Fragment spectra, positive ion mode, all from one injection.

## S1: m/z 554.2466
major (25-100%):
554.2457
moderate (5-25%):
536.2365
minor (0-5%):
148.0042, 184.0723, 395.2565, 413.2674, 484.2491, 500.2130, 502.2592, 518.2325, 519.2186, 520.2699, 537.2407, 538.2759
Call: Precursor loses H2O to 536.2365, 3 H2O to 500.2130. Formula candidates: C25H42NNaO9P+, score 0.12. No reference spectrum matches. Observed at 4.9 min.

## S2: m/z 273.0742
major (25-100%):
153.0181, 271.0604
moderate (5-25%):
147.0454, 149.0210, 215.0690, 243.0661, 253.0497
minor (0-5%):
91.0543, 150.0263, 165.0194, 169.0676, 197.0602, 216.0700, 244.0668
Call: Likely formula C15H12O5 ([M+H]+, ion C15H13O5+). Observed at 4.8 min.

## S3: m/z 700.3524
major (25-100%):
129.1020 [C6H13N2O+], 169.0953 [C6H11N5O+•], 213.0867, 240.1310, 241.0828, 244.1281, 268.1675, 342.1295, 344.1797, 361.2257 [C24H29N2O+], 361.7321, 413.1658, 445.2697 [C25H37N2O5+], 700.3530 [C30H50N7O12+ precursor]
Call: Likely formula C30H49N7O12 ([M+H]+, ion C30H50N7O12+). A better scan would help confirm this. Estimated probability 0.72. Observed at 3.3 min.
Ranked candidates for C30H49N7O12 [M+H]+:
CCC(C)C(NC(=O)C(CCC(=O)O)NC(=O)C(N)CCC(=O)O)C(=O)NC(C(=O)N1CCCC1C(=O)NC(CC(N)=O)C(=O)O)C(C)C 0.24
other 0.76

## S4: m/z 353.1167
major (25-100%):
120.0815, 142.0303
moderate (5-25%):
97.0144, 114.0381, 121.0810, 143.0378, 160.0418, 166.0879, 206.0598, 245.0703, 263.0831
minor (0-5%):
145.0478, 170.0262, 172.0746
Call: Likely formula C16H20N2O5S ([M+H]+, ion C16H21N2O5S+). Observed at 4.0 min.

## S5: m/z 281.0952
major (25-100%):
88.0223 [C3H6NS+ (C10H11NO3 lost)], 120.0807 [C8H10N+ (C5H7NO3S lost)], 132.0795 [C9H10N+ (C4H7NO3S lost)]
moderate (5-25%):
121.0825, 166.0851 [C9H12NO2+ (C4H5NOS lost)]
minor (0-5%):
103.0537 [C8H7+ (C5H10N2O3S lost)], 105.0692, 107.0484, 131.0446, 178.0874, 190.0673, 235.0866
Call: [M+H]+ of C13H16N2O3S; probably 3-phenyl-2-(1,3-thiazolidine-4-carbonylamino)propanoic acid, O=C(O)C(Cc1ccccc1)NC(=O)C1CSCN1 or a near isomer. Estimated probability 0.72. Observed at 3.1 min.
Ranked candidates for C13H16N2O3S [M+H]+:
3-phenyl-2-(1,3-thiazolidine-4-carbonylamino)propanoic acid, O=C(O)C(Cc1ccccc1)NC(=O)C1CSCN1 0.72
other 0.28

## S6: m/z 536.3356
major (25-100%):
184.0729 [C5H15NO4P+], 481.0887, 500.2447
moderate (5-25%):
104.1071 [C5H14NO+], 177.1636 [C13H21+], 185.0779, 279.0390, 280.0644, 335.0302, 425.0931, 482.0927, 500.7484, 518.3261 [C26H49NO7P+ (H2O lost)], 519.3268
Call: Likely the lipid PC 18:1 (C26H50NO8P, [M+H]+). Estimated probability 0.79. Observed at 5.8 min.

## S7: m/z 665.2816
major (25-100%):
313.1156, 474.1677, 475.1730, 615.2475 [C33H35N4O8+ (CH6O2 lost)], 622.0291
moderate (5-25%):
140.0709 [C7H10NO2+], 204.0647 [C11H10NO3+], 206.0789, 285.1257 [C21H17O+], 303.1306, 345.1473, 476.1780, 616.2484, 623.0381
Call: Best ion formula, uncertain: C34H41N4O10+. Estimated probability 0.54. Observed at 4.2 min.

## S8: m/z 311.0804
major (25-100%):
108.0441 [C6H6NO+], 156.0107 [C6H6NO2S+ (piece *S(=O)(=O)c1ccc(N)cc1)], 156.0760 [C6H10N3O2+ (piece *Nc1cc(OC)nc(OC)n1)]
moderate (5-25%):
92.0493 [C6H6N+ (piece *c1ccc(N)cc1)], 154.0613 [C6H8N3O2+ (piece *Nc1cc(OC)nc(OC)n1)], 155.0681, 157.0790, 173.0578, 218.0222 [C6H8N3O4S+ (piece *S(=O)(=O)Nc1cc(OC)nc(OC)n1)], 245.1021 [C12H13N4O2+ (H2O2S lost)], 311.0800 [C12H15N4O4S+ precursor]
minor (0-5%):
127.0493, 141.0528, 230.0791
Call: [M+H]+ of C12H14N4O4S, probably Sulfadimethoxine, COc1cc(NS(=O)(=O)c2ccc(N)cc2)nc(OC)n1. Class: Benzene and substituted derivatives. Estimated probability 0.79. Observed at 4.4 min.
Ranked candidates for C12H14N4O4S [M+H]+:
Sulfadimethoxine, COc1cc(NS(=O)(=O)c2ccc(N)cc2)nc(OC)n1 0.79
sulphamoprine, COc1cc(OC)nc(NS(=O)(=O)c2ccc(N)cc2)n1 0.09
Sulfadoxine, COc1ncnc(NS(=O)(=O)c2ccc(N)cc2)c1OC 0.05
other 0.07

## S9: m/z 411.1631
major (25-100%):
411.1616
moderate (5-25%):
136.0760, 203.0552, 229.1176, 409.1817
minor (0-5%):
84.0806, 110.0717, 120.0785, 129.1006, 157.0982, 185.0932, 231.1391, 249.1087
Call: Precursor loses C6H10O5 to 249.1087. By mass alone: 136.0760 C8H10NO+, 84.0806 C5H10N+. Formula: undetermined. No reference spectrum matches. Observed at 3.2 min.

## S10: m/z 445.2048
major (25-100%):
333.0793 [C11H18NaO10+ (C8H16 lost)], 445.2031 [C19H34NaO10+ precursor]
minor (0-5%):
69.0716, 158.9968, 201.0371, 231.0147, 249.0289, 275.0738, 313.1622 [C14H26NaO6+ (C5H8O4 lost)], 314.1657, 334.0824, 335.0970, 347.1367
Call: Tentatively 1-Octen-3-yl primeveroside, C=CC(CCCCC)OC1OC(COC2OCC(O)C(O)C2O)C(O)C(O)C1O or a related isomer (C19H34O10, [M+Na]+). Estimated probability 0.63. Observed at 4.3 min.
Ranked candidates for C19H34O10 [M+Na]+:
1-Octen-3-yl primeveroside, C=CC(CCCCC)OC1OC(COC2OCC(O)C(O)C2O)C(O)C(O)C1O 0.34
other 0.66

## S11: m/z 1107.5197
major (25-100%):
159.0922, 163.0608 [C6H11O5+], 318.1798, 419.1926 [C19H31O10+], 421.3476 [C30H45O+], 439.3562, 440.3611, 457.3669, 560.2496, 587.2636, 588.2484, 719.3433, 958.4056, 959.4165
Call: Tentatively Capsianoside ii, C=CC(C)(CCC=C(C)CCC=C(C)CCC=C(C)COC1OC(C)C(O)C(OC2OC(COC3OC(C)C(O)C(O)C3O)C(O)C(O)C2O)C1O)OC1OC(CO)C(O)C(O)C1OC1OC(CO)C(O)C(O)C1O or a related isomer (C50H84O25, [M+Na]+). A better scan would help confirm this. Estimated probability 0.50. Observed at 5.0 min.
Ranked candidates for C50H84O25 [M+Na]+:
Capsianoside ii, C=CC(C)(CCC=C(C)CCC=C(C)CCC=C(C)COC1OC(C)C(O)C(OC2OC(COC3OC(C)C(O)C(O)C3O)C(O)C(O)C2O)C1O)OC1OC(CO)C(O)C(O)C1OC1OC(CO)C(O)C(O)C1O 0.50
C=CC(C)(CCC=C(C)CCC=C(C)CCC=C(C)COC1OC(COC2OC(C)C(O)C(O)C2O)C(OC2OC(C)C(O)C(O)C2O)C(O)C1O)OC1OC(CO)C(O)C(O)C1OC1OC(CO)C(O)C(O)C1O 0.07
C=CC(C)(CCC=C(C)CCC=C(C)CCC=C(C)COC1OC(COC2OC(C)C(O)C(O)C2O)C(OC2OC(C)C(O)C(O)C2O)C(O)C1O)OC1OC(CO)C(OC2OC(CO)C(O)C(O)C2O)C(O)C1O 0.04
C=CC(C)(CCC=C(CC)CCC=C(C)CCC=C(C)OC1OC(COC2OC(C)C(O)C(O)C2O)C(OC2OC(C)C(O)C(O)C2O)C(O)C1O)OC1OC(CO)C(OC2OC(CO)C(O)C(O)C2O)C(O)C1O 0.03
other 0.36

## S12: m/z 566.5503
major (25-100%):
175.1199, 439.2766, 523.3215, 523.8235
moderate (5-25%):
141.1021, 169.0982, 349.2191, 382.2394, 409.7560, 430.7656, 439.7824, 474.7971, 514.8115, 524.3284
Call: Formula: undetermined. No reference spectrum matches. Observed at 3.2 min.

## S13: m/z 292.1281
major (25-100%):
120.0805 [C8H10N+ (C6H8N2O4 lost)]
moderate (5-25%):
84.0448 [C4H6NO+], 103.0540 [C8H7+ (C6H11N3O4 lost)], 131.0487 [C9H7O+ (C5H11N3O3 lost)], 166.0856 [C9H12NO2+ (C5H6N2O2 lost)], 186.0911 [C12H12NO+ (C2H6N2O3 lost)], 232.0954 [C13H14NO3+ (CH4N2O lost)]
minor (0-5%):
107.0489, 121.0823, 130.0496 [C5H8NO3+ (C9H10N2O lost)], 149.0599, 278.1014
Call: Ion formula C14H18N3O4+; adduct and structure open. A better scan would help confirm this. Estimated probability 0.90. Observed at 1.5 min.
Ranked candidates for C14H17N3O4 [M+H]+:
NC(CO)C(=O)NC(Cc1c[nH]c2ccccc12)C(=O)O 0.30
Trp-Ser, NC(Cc1c[nH]c2ccccc12)C(=O)NC(CO)C(=O)O 0.03
other 0.67

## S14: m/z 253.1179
major (25-100%):
120.0806 [C8H10N+ (C4H7NO4 lost)]
moderate (5-25%):
103.0538 [C8H7+ (C4H10N2O4 lost)], 121.0839, 166.0833
minor (0-5%):
60.0474, 107.0488 [C7H7O+ (C5H10N2O3 lost)], 131.0505, 132.0793, 144.0816 [C10H10N+ (C2H7NO4 lost)], 207.1134
Call: Tentatively Ser-phe, NC(CO)C(=O)NC(Cc1ccccc1)C(=O)O or a related isomer (C12H16N2O4, [M+H]+). Estimated probability 0.67. Observed at 0.8 min.
Ranked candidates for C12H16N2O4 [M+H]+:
Ser-phe, NC(CO)C(=O)NC(Cc1ccccc1)C(=O)O 0.67
other 0.33

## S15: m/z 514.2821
major (25-100%):
317.2263 [C24H29+ (C2H15NO7S lost)], 335.2367 [C24H31O+ (C2H13NO6S lost)], 353.2463 [C24H33O2+ (C2H11NO5S lost)], 460.2534 [C26H38NO4S+ (3 H2O lost)], 478.2644 [C26H40NO5S+ (2 H2O lost)]
moderate (5-25%):
126.0210 [C2H8NO3S+], 199.1472 [C15H19+], 227.1427 [C16H19O+], 253.1578 [C18H21O+], 336.2384, 461.2499, 462.2574, 479.2667, 496.2764
Call: [M+H]+ of C26H43NO7S; best candidate, uncertain: 7-oxo-taurodeoxycholate, CC(CCC(=O)NCCS(=O)(=O)O)C1CCC2C3C(=O)CC4CC(O)CCC4(C)C3CC(O)C12C. Class: Steroids and steroid derivatives. Estimated probability 0.69. Observed at 4.6 min.
Ranked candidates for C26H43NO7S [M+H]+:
7-oxo-taurodeoxycholate, CC(CCC(=O)NCCS(=O)(=O)O)C1CCC2C3C(=O)CC4CC(O)CCC4(C)C3CC(O)C12C 0.69
other 0.31

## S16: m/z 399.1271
major (25-100%):
399.1281 [C17H20N4NaO6+ precursor]
moderate (5-25%):
129.1041, 243.0869, 279.0854, 335.0654, 336.0679, 349.0834, 356.1212 [C16H19N3NaO5+ (HNCO lost)], 373.0831, 378.1467
minor (0-5%):
265.0725 [C14H9N4O2+ (C3H11NaO4 lost)], 317.0600 [C12H12N3NaO6+•], 359.0678, 382.1041
Call: [M+Na]+ of C17H20N4O6; best candidate, uncertain: Riboflavin, Cc1cc2nc3c(=O)[nH]c(=O)nc-3n(CC(O)C(O)C(O)CO)c2cc1C. Estimated probability 0.53. Observed at 3.3 min.
Ranked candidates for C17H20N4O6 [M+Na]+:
Riboflavin, Cc1cc2nc3c(=O)[nH]c(=O)nc-3n(CC(O)C(O)C(O)CO)c2cc1C 0.53
Cc1cc2nc(-c3nnco3)c(=O)n(CC(O)C(O)C(O)CO)c2cc1C 0.11
Cc1cc(CC(O)C(O)C(O)CO)c2nc3[nH]c(=O)[nH]c(=O)c3nc2c1C 0.09
Cc1cc2nc3c(=O)[nH]c(=O)[nH]c3nc2cc1CCC(O)C(O)C(O)CO 0.05
Cc1ccc2c(nc3c(=O)[nH]c(=O)nc-3n2CC(O)C(O)C(O)CO)c1C 0.03
other 0.19

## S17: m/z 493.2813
major (25-100%):
155.1174 [C8H15N2O+], 265.0855 [C17H13O3+], 493.2816 [C28H37N4O4+ precursor]
moderate (5-25%):
129.1017 [C6H13N2O+], 214.1892 [C11H24N3O+], 229.2025 [C11H25N4O+], 251.0711 [C16H11O3+], 255.0617, 266.0886, 322.1457, 450.2383 [C26H32N3O4+ (C2H5N lost)], 464.2545 [C27H34N3O4+ (CH3N lost)], 476.2487, 477.2564
Call: Tentatively O=C1C2c3cc(ccc3OC2c2ccc(O)cc2)C2CC(O)=NCCCN1CCCCNCCCN2 or a related isomer (C28H36N4O4, [M+H]+). Estimated probability 0.51. Observed at 3.5 min.
Ranked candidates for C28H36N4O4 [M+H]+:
O=C1C2c3cc(ccc3OC2c2ccc(O)cc2)C2CC(O)=NCCCN1CCCCNCCCN2 0.35
O=C1CC2NCCCNCCCCN(CCCN1)C(=O)C=Cc1ccc(O)c(c1)Oc1ccc2cc1 0.12
O=C1CC2NCCCNCCCCN(CCCN1)C(=O)C1c3c(cccc32)OC1c1ccc(O)cc1 0.11
O=C1CC2NCCCCNCCCN(CCCN1)C(=O)C1c3cc2ccc3OC1c1ccc(O)cc1 0.06
other 0.36

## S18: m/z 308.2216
major (25-100%):
290.2115 [C18H28NO2+ (H2O lost)], 308.2218 [C18H30NO3+ precursor]
moderate (5-25%):
122.0585 [C7H8NO+ (C11H22O2 lost)], 123.0626, 136.0720, 179.1291 [C11H17NO+•], 262.2188, 291.2144
minor (0-5%):
263.2214
Call: Ion formula C18H30NO3+; adduct and structure open. A better scan would help confirm this. Estimated probability 0.97. Observed at 4.7 min.

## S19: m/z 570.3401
major (25-100%):
184.0723 [C5H15NO4P+], 552.3293 [C26H51NO9P+ (H2O lost)]
moderate (5-25%):
104.1068 [C5H14NO+], 412.2086 [C17H35NO8P+ (C9H18O2 lost)], 452.2429 [C20H39NO8P+ (C6H14O2 lost)], 516.2993, 534.3215 [C26H49NO8P+ (2 H2O lost)], 553.3307, 570.3434 [C26H53NO10P+ precursor]
minor (0-5%):
124.9985, 185.0710, 258.1047, 535.3276
Call: Tentatively the lipid LPC 18:1;O3 (C26H52NO10P, [M+H]+). Estimated probability 0.91. Observed at 4.5 min.

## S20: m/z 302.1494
major (25-100%):
132.0791, 159.0913 [C10H11N2+ (C6H9NO3 lost)]
moderate (5-25%):
116.0705 [C5H10NO2+ (C11H10N2O lost)], 130.0652 [C9H8N+ (C7H12N2O3 lost)], 133.0829, 142.0632, 144.0804 [C10H10N+ (C6H10N2O3 lost)], 160.0930, 170.0597 [C11H8NO+ (C5H12N2O2 lost)]
minor (0-5%):
114.0530, 120.0793, 171.0755 [C7H11N2O3+ (C9H9N lost)], 172.0733, 285.1222 [C16H17N2O3+ (NH3 lost)]
Call: [M+H]+ of C16H19N3O3; probably trp-pro, NC(Cc1c[nH]c2ccccc12)C(=O)N1CCCC1C(=O)O or a near isomer. Estimated probability 0.85. Observed at 3.2 min.
Ranked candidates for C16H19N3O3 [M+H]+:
trp-pro, NC(Cc1c[nH]c2ccccc12)C(=O)N1CCCC1C(=O)O 0.85
other 0.15

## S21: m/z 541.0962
major (25-100%):
271.0591, 293.0416, 541.0955 [C24H22NaO13+ precursor]
moderate (5-25%):
272.0645, 294.0449, 345.0291, 363.0385, 455.0947 [C21H20NaO10+ (C3H2O3 lost)], 497.1068 [C23H22NaO11+ (CO2 lost)]
minor (0-5%):
295.0453, 327.0167, 364.0423, 456.0994, 523.0843
Call: [M+Na]+ of C24H22O13; probably Malonylgenistin, O=C(O)CC(=O)OCC1OC(Oc2cc(O)c3c(=O)c(-c4ccc(O)cc4)coc3c2)C(O)C(O)C1O or a near isomer. Estimated probability 0.75. Observed at 4.2 min.
Ranked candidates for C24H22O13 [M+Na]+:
Malonylgenistin, O=C(O)CC(=O)OCC1OC(Oc2cc(O)c3c(=O)c(-c4ccc(O)cc4)coc3c2)C(O)C(O)C1O 0.23
O=C(O)CC(=O)OCC1OC(Oc2cc(O)c3c(=O)cc(-c4ccc(O)cc4)oc3c2)C(O)C(O)C1O 0.16
other 0.61

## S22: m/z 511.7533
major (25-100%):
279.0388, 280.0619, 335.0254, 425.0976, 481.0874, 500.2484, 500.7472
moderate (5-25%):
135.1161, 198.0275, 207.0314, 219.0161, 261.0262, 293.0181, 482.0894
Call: By mass alone: 135.1161 C10H15+. Formula: undetermined. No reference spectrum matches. Observed at 5.8 min.

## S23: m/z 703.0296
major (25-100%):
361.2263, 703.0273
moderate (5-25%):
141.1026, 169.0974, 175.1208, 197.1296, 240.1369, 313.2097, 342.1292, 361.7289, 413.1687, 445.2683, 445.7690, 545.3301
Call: By mass alone: 141.1026 C7H13N2O+. Formula: undetermined. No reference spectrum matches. Observed at 3.3 min.

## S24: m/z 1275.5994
major (25-100%):
109.0281 [C6H5O2+], 169.0489 [C8H9O4+], 331.1023 [C14H19O9+], 439.3568 [C30H47O2+]
moderate (5-25%):
127.0377 [C6H7O3+], 141.0172 [C6H5O4+], 170.0526, 211.0587 [C10H11O5+], 271.0807 [C12H15O7+], 332.1057, 421.3463 [C30H45O+], 422.3492, 440.3593, 457.3670 [C30H49O3+]
Call: [M+H]+ of C61H94O28; probably Soyasaponin Af, CC(=O)OCC1OC(OC2C(O)COC(OC3C(O)C(C)(C)CC4C5=CCC6C7(C)CCC(OC8OC(C(=O)O)C(O)C(O)C8OC8OC(CO)C(O)C(O)C8O)C(C)(CO)C7CCC6(C)C5(C)CCC43C)C2O)C(OC(C)=O)C(OC(C)=O)C1OC(C)=O or a near isomer. Estimated probability 0.78. Observed at 5.5 min.
Ranked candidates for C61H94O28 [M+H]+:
Soyasaponin Af, CC(=O)OCC1OC(OC2C(O)COC(OC3C(O)C(C)(C)CC4C5=CCC6C7(C)CCC(OC8OC(C(=O)O)C(O)C(O)C8OC8OC(CO)C(O)C(O)C8O)C(C)(CO)C7CCC6(C)C5(C)CCC43C)C2O)C(OC(C)=O)C(OC(C)=O)C1OC(C)=O 0.78
other 0.22

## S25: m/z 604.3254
major (25-100%):
162.0206, 179.0477, 279.2318 [C18H31O2+], 372.2588, 457.2762 [C24H41O8+ (C4H9N3OS lost)], 475.2846 [C23H43N2O6S+ (C5H7NO3 lost)]
moderate (5-25%):
127.1092, 169.0679 [C9H13OS+], 169.1229 [C10H17O2+], 187.0791 [C9H15O2S+], 233.0582, 308.0941 [C15H18NO4S+], 311.1996, 529.2930 [C26H45N2O7S+ (C2H5NO2 lost)]
Call: Likely formula C28H49N3O9S ([M+H]+, ion C28H50N3O9S+). Estimated probability 0.83. Observed at 5.6 min.
Ranked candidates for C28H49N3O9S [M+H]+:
CCCCCCCC(=O)CC(CCCCCCCC(=O)O)SCC(NC(=O)CCC(N)C(=O)O)C(=O)NCC(=O)O (in silico) 0.07
CCCCCCCC(CC(=O)CCCCCCCC(=O)O)SCC(NC(=O)CCC(N)C(=O)O)C(=O)NCC(=O)O (in silico) 0.04
other 0.89

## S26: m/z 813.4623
major (25-100%):
141.0177 [C6H5O4+], 421.3477 [C30H45O+], 439.3574 [C30H47O2+], 440.3586, 457.3674 [C30H49O3+], 458.3692
moderate (5-25%):
145.0486 [C6H9O4+], 159.0289 [C6H7O5+], 163.0603 [C6H11O5+], 201.1629 [C15H21+], 203.1785 [C15H23+], 219.1730 [C15H23O+], 263.1980 [C17H27O2+], 422.3496
Call: Tentatively Kudzusaponin SA1, CC1(C)CC2C3=CCC4C5(C)CCC(OC6OC(C(=O)O)C(O)C(O)C6OC6OC(CO)C(O)C(O)C6O)C(C)(CO)C5CCC4(C)C3(C)CCC2(C)C(O)C1O or a related isomer (C42H68O15, [M+H]+). Estimated probability 0.52. Observed at 5.5 min.
Ranked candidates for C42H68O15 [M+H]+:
Kudzusaponin SA1, CC1(C)CC2C3=CCC4C5(C)CCC(OC6OC(C(=O)O)C(O)C(O)C6OC6OC(CO)C(O)C(O)C6O)C(C)(CO)C5CCC4(C)C3(C)CCC2(C)C(O)C1O 0.35
CC1(CO)CCC2(CO)C(O)CC3(C)C(=CCC4C5(C)CCC(OC6OC(C(=O)O)C(O)C(OC7OC(CO)C(O)C(O)C7O)C6O)C(C)(C)C5CCC43C)C2C1 0.04
CC1(CO)CC(O)C2(C)CCC3(C)C(=CCC4C5(C)CCC(OC6OC(C(=O)O)C(O)C(O)C6OC6OC(CO)C(O)C(O)C6O)C(C)(CO)C5CCC43C)C2C1 0.04
other 0.57

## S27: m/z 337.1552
major (25-100%):
322.1312 [C19H18N2O3+•], 337.1542 [C20H21N2O3+ precursor]
moderate (5-25%):
293.0937 [C17H13N2O3+ (C3H8 lost)], 294.0971 [C17H14N2O3+•], 307.1071 [C18H15N2O3+ (C2H6 lost)], 308.1130 [C18H16N2O3+•], 309.1210 [C18H17N2O3+ (C2H4 lost)], 321.1222 [C19H17N2O3+ (CH4 lost)], 323.1349
minor (0-5%):
269.0896 [C15H13N2O3+ (C5H8 lost)], 279.0728, 280.0855, 281.0880, 295.1022
Call: Likely formula C20H20N2O3 ([M+H]+, ion C20H21N2O3+). Estimated probability 0.79. Observed at 4.8 min.

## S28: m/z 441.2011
major (25-100%):
145.0285 [C9H5O2+], 177.0543 [C10H9O3+], 216.1376 [C14H18NO+], 401.2376
moderate (5-25%):
117.0300 [C3H5N2O3+], 178.0579, 185.1038, 188.1075 [C12H14NO+], 202.1216 [C13H16NO+], 217.1406, 233.0915 [C12H13N2O3+], 265.1538 [C14H21N2O3+ (C10H8O3 lost)], 327.1435 [C19H21NO4+•]
minor (0-5%):
154.1328
Call: [M+H]+ of C24H28N2O6; best candidate, uncertain: Diferuloyl putrescine, COc1cc(C=CC(=O)NCCCCNC(=O)C=Cc2ccc(O)c(OC)c2)ccc1O. Class: Cinnamic acids and derivatives. Estimated probability 0.53. Observed at 4.6 min.
Ranked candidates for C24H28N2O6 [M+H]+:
Diferuloyl putrescine, COc1cc(C=CC(=O)NCCCCNC(=O)C=Cc2ccc(O)c(OC)c2)ccc1O 0.53
COc1cc(C=CC(=O)N(CCCCN)C(=O)C=Cc2ccc(O)c(OC)c2)ccc1O 0.16
COc1cc(C=CC(=O)C(N)CCC(N)C(=O)C=Cc2ccc(O)c(OC)c2)ccc1O 0.04
COc1cc(C=CC(=O)NCCC(O)CCNC(=O)C=Cc2ccc(O)cc2)ccc1O 0.04
other 0.23

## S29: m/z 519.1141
major (25-100%):
271.0590 [C15H11O5+], 273.0774
moderate (5-25%):
147.0438 [C9H7O2+], 153.0181 [C7H5O4+], 272.0639
minor (0-5%):
84.0809, 110.0704
Call: [M+H]+ of C24H22O13; probably O=C(O)CC(=O)OCC1OC(Oc2cc(O)c3c(=O)cc(-c4ccc(O)cc4)oc3c2)C(O)C(O)C1O or a near isomer. Estimated probability 0.80. Observed at 4.3 min.

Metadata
Source given for the study: food metagenome
Acquired on: maXis
Sample: method: C18 reverse phase UHPLC, ESI positive, Bruker maXis impact HD; extract: ethanol-water (19:1); setting: solid material, frozen; material: Other_beef_items_raw
Data set: GFOP - Food - Beverage - Data set 1
Tags: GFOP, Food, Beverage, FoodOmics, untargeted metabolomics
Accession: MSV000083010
